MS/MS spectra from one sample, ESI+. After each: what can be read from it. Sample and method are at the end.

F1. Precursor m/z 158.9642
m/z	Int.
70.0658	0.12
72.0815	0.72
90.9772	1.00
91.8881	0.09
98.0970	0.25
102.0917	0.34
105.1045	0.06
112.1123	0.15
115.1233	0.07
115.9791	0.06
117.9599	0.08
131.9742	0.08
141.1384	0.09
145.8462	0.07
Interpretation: Likely inorganic or metal-containing ion. This scan alone may not settle the call. Elutes at 6.9 min.

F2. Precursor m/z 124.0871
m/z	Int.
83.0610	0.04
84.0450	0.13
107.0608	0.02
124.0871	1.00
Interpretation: Composition C6H10N3+; not identified further. Elutes at 6.9 min.

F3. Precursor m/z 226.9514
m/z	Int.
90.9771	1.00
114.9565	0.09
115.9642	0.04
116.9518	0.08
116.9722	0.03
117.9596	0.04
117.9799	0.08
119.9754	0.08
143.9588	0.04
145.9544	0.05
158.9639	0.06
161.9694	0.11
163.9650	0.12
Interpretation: Likely inorganic or metal-containing ion. Elutes at 6.7 min.

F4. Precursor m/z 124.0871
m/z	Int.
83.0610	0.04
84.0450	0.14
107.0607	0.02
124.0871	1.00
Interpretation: Composition C6H10N3+; not identified further. Elutes at 6.7 min.

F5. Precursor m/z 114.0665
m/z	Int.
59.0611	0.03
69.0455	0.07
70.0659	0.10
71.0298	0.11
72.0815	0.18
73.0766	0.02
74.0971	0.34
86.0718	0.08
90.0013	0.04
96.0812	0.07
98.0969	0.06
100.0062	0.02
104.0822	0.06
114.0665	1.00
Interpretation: Tentative composition C4H8N3O+. The call may need more than this one scan. Elutes at 6.8 min.

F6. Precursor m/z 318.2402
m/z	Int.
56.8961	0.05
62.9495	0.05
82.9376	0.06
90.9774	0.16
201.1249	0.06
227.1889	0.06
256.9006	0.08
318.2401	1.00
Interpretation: Composition C18H33NNaO2+; not identified further. This ion alone may not settle the call. Elutes at 6.7 min.

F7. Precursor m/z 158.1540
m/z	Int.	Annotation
57.0707	0.10	C4H9+
70.0659	0.13	C4H8N+ (C5H12O lost)
72.0815	0.87	C4H10N+ (C5H10O lost)
86.0970	0.08	C5H12N+ (C4H8O lost)
90.9772	1.00
95.0860	0.09	C7H11+ (C2H9NO lost)
98.0968	0.48	C6H12N+ (C3H8O lost)
102.0556	0.06
102.0917	0.37	C5H12NO+ (C4H8 lost)
112.1124	0.14	C7H14N+ (C2H6O lost)
114.0918	0.08	C6H12NO+ (C3H8 lost)
117.9599	0.09
141.1386	0.15
158.1540	0.99	precursor
Interpretation: Ion C9H20NO+, likely [M+H]+ of C9H19NO; structure open. Elutes at 6.8 min.

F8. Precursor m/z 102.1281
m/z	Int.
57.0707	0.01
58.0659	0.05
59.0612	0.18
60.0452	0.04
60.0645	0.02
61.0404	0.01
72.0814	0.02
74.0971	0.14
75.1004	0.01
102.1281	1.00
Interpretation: Composition C6H16N+; not identified further. Elutes at 7.0 min.

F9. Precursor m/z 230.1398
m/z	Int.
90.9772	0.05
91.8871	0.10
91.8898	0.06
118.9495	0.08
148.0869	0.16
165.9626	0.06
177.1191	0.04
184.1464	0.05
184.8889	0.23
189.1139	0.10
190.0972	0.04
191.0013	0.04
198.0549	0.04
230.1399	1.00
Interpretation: Composition C12H16N5+; not identified further. This scan alone may not settle the call. Elutes at 6.9 min.

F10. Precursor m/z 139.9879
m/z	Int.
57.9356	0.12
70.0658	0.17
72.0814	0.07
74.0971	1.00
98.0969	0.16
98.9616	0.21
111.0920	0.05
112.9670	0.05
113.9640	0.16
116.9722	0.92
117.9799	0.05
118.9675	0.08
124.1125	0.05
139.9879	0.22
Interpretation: Likely inorganic or metal-containing ion. Elutes at 7.0 min.

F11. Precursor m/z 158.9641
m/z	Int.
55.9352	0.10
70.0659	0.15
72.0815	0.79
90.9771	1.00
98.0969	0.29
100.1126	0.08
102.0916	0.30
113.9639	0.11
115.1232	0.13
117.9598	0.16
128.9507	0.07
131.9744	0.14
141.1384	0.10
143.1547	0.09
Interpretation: Likely inorganic or metal-containing ion. This scan alone may not settle the call. Elutes at 6.7 min.

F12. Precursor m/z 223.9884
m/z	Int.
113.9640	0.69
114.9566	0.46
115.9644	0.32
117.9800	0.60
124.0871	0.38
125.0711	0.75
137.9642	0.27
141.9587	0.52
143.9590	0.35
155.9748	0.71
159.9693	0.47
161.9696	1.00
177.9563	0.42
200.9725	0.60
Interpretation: Likely inorganic or metal-containing ion. Elutes at 6.8 min.

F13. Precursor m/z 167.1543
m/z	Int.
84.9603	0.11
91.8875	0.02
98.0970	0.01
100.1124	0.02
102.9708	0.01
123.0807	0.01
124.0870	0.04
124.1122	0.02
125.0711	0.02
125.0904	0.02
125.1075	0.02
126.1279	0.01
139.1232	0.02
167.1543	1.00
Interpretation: Likely inorganic or metal-containing ion. This scan alone may not settle the call. Elutes at 6.7 min.

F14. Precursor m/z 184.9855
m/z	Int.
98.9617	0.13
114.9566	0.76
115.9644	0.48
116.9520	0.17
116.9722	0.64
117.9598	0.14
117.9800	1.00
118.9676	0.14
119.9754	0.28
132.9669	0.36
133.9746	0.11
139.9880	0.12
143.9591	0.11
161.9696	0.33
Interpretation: Likely inorganic or metal-containing ion. This scan alone may not settle the call. Elutes at 6.8 min.

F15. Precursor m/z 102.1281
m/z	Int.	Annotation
57.0707	0.01	C4H9+ (C2H7N lost)
58.0659	0.04	C3H8N+ (C3H8 lost)
59.0612	0.14
60.0452	0.04
60.0582	0.01
60.0645	0.02
60.0816	0.01	C3H10N+ (C3H6 lost)
61.0405	0.01
61.0485	0.01
72.0815	0.02	C4H10N+ (C2H6 lost)
74.0971	0.14	C4H12N+ (C2H4 lost)
75.1005	0.01
102.1281	1.00	precursor
Interpretation: Likely Triethylamine, CCN(CC)CC (C6H15N, [M+H]+). Class: Organonitrogen compounds. Elutes at 6.8 min.
Ranked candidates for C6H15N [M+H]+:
Triethylamine, CCN(CC)CC: 0.80
something else: 0.20

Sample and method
Organism: Homo sapiens
Acquired on: Q Exactive
Study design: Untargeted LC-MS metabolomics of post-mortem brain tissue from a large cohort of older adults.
Material: brain tissue
Title: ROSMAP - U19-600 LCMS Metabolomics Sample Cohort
Tags: brain
